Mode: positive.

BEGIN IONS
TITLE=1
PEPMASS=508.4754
149.960 15
155.142 16 C10H19O+
173.156 12
175.138 14
177.115 20
199.136 15
227.199 100 C14H27O2+
228.208 30
254.128 18
256.264 14 C16H34NO+
283.162 17
284.295 33 C18H38NO+
326.355 12
478.451 13
479.475 14
490.484 14
505.301 13
506.338 13
END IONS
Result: A weak lead: Cer 32:2;O2, C32H61NO3, [M+H]+. A better scan would help confirm this. Estimated probability 0.58. Observed at 9.1 min.

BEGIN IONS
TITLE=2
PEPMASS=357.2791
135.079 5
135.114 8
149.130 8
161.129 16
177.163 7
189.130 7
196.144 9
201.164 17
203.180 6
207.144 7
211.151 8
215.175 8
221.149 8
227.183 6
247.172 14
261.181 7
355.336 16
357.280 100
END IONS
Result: Tentative composition C24H37O2+. Observed at 9.0 min.

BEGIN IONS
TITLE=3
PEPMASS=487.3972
117.090 6 C6H13O2+
124.149 4
169.110 4
184.177 3
195.168 3
199.134 3
199.167 61
200.179 10
203.173 3
214.162 4
227.199 100 C14H27O2+
228.206 16
255.228 7
257.266 3
311.294 46 C20H39O2+
312.282 3
339.329 3
379.697 3
END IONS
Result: Tentative composition C28H55O6+. A better scan would help confirm this. Estimated probability 0.77. Observed at 8.9 min.
Structure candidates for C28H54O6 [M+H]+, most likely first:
- 2-[2-(2-decanoyloxyethoxy)ethoxy]ethyl dodecanoate, CCCCCCCCCCCC(=O)OCCOCCOCCOC(=O)CCCCCCCCC 0.12
- other 0.88

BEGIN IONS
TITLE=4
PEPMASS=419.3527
99.045 7 C5H7O2+
153.054 100 C8H9O3+
203.109 9
215.142 8 C15H19O+
217.194 8 C16H25+
227.253 7
243.203 7
311.284 7
312.293 11
334.255 7
417.240 5
417.287 9
417.340 7
419.353 41 precursor
END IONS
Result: Tentative composition C27H47O3+. Estimated probability 0.64. Observed at 9.1 min.
Structure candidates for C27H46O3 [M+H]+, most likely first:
- methyl 4-nonadecoxybenzoate, CCCCCCCCCCCCCCCCCCCOc1ccc(C(=O)OC)cc1 0.14
- other 0.86

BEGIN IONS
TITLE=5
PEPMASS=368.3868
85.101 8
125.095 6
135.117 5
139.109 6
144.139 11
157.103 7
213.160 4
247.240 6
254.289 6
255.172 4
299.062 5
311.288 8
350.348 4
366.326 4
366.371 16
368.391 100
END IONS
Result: Fragments with one fitting formula: 144.139 C8H18NO+, 135.117 C10H15+, 85.101 C6H13+. No confident formula. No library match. Observed at 9.0 min.

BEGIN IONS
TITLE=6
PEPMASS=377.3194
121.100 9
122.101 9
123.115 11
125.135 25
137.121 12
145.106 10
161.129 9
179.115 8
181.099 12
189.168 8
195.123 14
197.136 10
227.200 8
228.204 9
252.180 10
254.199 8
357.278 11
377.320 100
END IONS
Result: Tentative composition C28H41+. A better scan would help confirm this. Observed at 9.1 min.

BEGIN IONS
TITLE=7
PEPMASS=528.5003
97.107 5
108.086 5
117.092 7
163.148 9 C12H19+
171.138 72 C10H19O2+
172.139 6
199.166 60
209.189 5 C14H25O+
227.200 86 C14H27O2+
228.204 11
255.233 100 C16H31O2+
256.233 5
346.077 5
497.829 5
510.483 7
525.373 8
525.418 6
528.499 10 precursor
END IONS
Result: Composition C32H66NO4+; not identified further. A better scan would help confirm this. Estimated probability 0.96. Observed at 8.9 min.

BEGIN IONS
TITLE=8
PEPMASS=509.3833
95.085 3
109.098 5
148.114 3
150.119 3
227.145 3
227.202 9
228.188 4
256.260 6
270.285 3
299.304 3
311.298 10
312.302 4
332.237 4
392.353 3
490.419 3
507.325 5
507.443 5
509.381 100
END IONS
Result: Tentative composition C30H53O6+. Observed at 8.9 min.

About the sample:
Sample origin: Homo sapiens
Acquired on: maXis
Study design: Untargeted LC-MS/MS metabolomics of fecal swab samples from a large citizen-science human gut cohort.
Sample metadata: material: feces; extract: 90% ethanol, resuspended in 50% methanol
Dataset: AmericanGut3K dataset
